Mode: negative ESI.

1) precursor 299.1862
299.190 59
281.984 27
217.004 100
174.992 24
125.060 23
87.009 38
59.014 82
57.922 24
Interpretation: Formula: undetermined. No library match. The spectrum may be mixed. Observed at 988 s. Energy setting: 30.

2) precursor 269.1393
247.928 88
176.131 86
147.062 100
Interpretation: Tentative composition C14H21O5-. A better scan would help confirm this. The spectrum may be mixed. Observed at 989 s. Energy setting: 30.

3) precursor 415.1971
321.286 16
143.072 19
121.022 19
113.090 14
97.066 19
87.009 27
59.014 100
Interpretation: Tentative composition C20H31O9-. Confidence 0.71. The spectrum may be mixed. Observed at 987 s. Energy setting: 30.
Fragment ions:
- 59.014: C2H3O2-
- 87.009: C3H3O3-
- 97.066: C6H9O-
- 143.072: C7H11O3-

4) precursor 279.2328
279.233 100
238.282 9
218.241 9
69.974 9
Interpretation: The ion is C18H31O2-. May be an in-source fragment. Observed at 990 s. Energy setting: 30.

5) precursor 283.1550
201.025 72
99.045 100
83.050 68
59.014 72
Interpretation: The ion is C15H23O5-. A better scan would help confirm this. Confidence 0.92. The spectrum may be mixed. Observed at 988 s. Energy setting: 30.
Fragment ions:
- 59.014: C2H3O2-
- 83.050: C5H7O-
- 99.045: C5H7O2- loss of C10H16O3

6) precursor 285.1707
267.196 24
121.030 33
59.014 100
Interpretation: Tentative composition C15H25O5-. Confidence 0.59. The spectrum may be mixed. Observed at 989 s. Energy setting: 30.
Fragment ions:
- 59.014: C2H3O2-
- 121.030: C7H5O2- loss of C8H20O3

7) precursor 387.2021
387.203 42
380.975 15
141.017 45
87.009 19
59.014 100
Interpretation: Tentative composition C19H31O8-. Confidence 0.85. The spectrum may be mixed. Observed at 988 s. Energy setting: 30.
Fragment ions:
- 59.014: C2H3O2-
- 87.009: C3H3O3-
- 387.203: C19H31O8- precursor

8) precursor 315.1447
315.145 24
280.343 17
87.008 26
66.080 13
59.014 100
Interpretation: Tentative composition C15H23O7-. Confidence 0.64. Observed at 989 s. Energy setting: 30.
Fragment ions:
- 59.014: C2H3O2-
- 87.008: C3H3O3-
- 315.145: C15H23O7- precursor

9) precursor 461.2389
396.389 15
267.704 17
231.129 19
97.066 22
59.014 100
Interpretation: Tentative composition C22H37O10-. Confidence 0.68. The spectrum may be mixed. Observed at 988 s. Energy setting: 30.
Fragment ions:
- 59.014: C2H3O2-
- 97.066: C6H9O-

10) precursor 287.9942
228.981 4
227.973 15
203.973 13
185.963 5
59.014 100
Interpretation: Mass differences fit C2H4O2 to 227.973. Formula candidates: C8H8N3O5P2- (91% of fragment height); C6H11NO8PS- (96% of fragment height). The first would be C8H9N3O5P2 as [M-H]-. Assuming C8H8N3O5P2-: peaks explained: 227.973 C6H4N3O3P2-, 203.973 C4H4N3O3P2-, 59.014 C2H3O2-. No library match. Observed at 988 s. Energy setting: 30.

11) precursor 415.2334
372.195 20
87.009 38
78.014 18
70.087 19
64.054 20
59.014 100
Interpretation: Tentative composition C21H35O8-. Confidence 0.72. The spectrum may be mixed. Observed at 988 s. Energy setting: 30.
Fragment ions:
- 59.014: C2H3O2-
- 87.009: C3H3O3-

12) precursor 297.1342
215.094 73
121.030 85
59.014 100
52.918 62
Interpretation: Tentative composition C15H21O6-. A better scan would help confirm this. Confidence 0.84. The spectrum may be mixed. Observed at 987 s. Energy setting: 30.
Fragment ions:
- 59.014: C2H3O2-
- 121.030: C7H5O2- loss of C8H16O4

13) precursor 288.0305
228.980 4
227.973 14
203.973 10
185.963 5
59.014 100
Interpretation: Formula candidates: C11H12Cl2N3O2- (78% of fragment height). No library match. The spectrum may be mixed. Observed at 989 s. Energy setting: 30.

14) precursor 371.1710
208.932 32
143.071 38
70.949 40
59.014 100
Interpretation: Tentative composition C18H27O8-. Confidence 0.83. The spectrum may be mixed. Observed at 988 s. Energy setting: 30.
Fragment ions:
- 59.014: C2H3O2-
- 143.071: C7H11O3-

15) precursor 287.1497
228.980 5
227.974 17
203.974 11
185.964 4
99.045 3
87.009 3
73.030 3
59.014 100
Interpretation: Tentative composition C14H23O6-. Confidence 0.57. The spectrum may be mixed. Observed at 987 s. Energy setting: 30.
Fragment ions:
- 59.014: C2H3O2-

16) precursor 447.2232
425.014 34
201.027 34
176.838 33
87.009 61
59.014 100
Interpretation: Tentative composition C21H35O10-. Confidence 0.89. Observed at 988 s. Energy setting: 30.
Fragment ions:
- 59.014: C2H3O2-
- 87.009: C3H3O3-

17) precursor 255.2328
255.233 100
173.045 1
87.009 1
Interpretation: Tentative composition C16H31O2-. A better scan would help confirm this. Observed at 988 s. Energy setting: 30.

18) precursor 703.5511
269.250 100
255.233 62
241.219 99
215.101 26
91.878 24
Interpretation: Tentative composition C43H75O7-. A better scan would help confirm this. Observed at 988 s. Energy setting: 30.

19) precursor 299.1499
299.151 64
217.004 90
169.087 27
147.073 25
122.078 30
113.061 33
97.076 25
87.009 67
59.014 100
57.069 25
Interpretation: Tentative composition C15H23O6-. A better scan would help confirm this. Confidence 0.78. The spectrum may be mixed. Observed at 990 s. Energy setting: 30.
Fragment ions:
- 59.014: C2H3O2-
- 87.009: C3H3O3-
- 113.061: C6H9O2- loss of C9H14O4
- 169.087: C9H13O3- loss of C6H10O3
- 299.151: C15H23O6- precursor

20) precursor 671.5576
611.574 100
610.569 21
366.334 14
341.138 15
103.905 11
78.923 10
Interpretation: Reads as inorganic or metal-containing ion. Confidence 0.65. Observed at 990 s. Energy setting: 30.

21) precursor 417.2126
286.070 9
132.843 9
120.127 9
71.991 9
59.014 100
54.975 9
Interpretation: The ion is C20H33O9-. A better scan would help confirm this. Confidence 0.95. The spectrum may be mixed. Observed at 988 s. Energy setting: 30.
Fragment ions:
- 59.014: C2H3O2-

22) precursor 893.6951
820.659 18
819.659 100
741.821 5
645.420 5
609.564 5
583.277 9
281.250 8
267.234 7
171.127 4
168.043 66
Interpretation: Tentatively the lipid SM 41:0;O4 (C46H95N2O8P, [M+CH3COO]-). Confidence 0.94. Observed at 988 s. Energy setting: 30.
Fragment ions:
- 168.043: C4H11NO4P-
- 267.234: C17H31O2-
- 819.659: C45H92N2O8P- loss of C3H6O2

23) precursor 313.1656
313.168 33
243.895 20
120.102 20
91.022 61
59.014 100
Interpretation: Tentative composition C16H25O6-. A better scan would help confirm this. The spectrum may be mixed. Observed at 988 s. Energy setting: 30.

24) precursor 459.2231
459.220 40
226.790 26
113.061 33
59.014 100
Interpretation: Tentative composition C22H35O10-. A better scan would help confirm this. Confidence 0.75. The spectrum may be mixed. Observed at 989 s. Energy setting: 30.
Fragment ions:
- 59.014: C2H3O2-
- 113.061: C6H9O2-
- 459.220: C22H35O10- precursor

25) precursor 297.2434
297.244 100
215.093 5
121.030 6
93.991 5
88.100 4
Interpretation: Tentative composition C18H33O3-. A better scan would help confirm this. Observed at 989 s. Energy setting: 30.

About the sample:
Sample origin: Caenorhabditis elegans
Acquired on: Thermo Orbitrap ID-X Tribrid
Time: day 1 adult
Medium: NGM plates with OP50, 51 mM NaCl
Material: whole worms (day 1 adults)
Genotype: osm-8(dr170) mutant
Method: negative mode lipidomics, C18
Sample: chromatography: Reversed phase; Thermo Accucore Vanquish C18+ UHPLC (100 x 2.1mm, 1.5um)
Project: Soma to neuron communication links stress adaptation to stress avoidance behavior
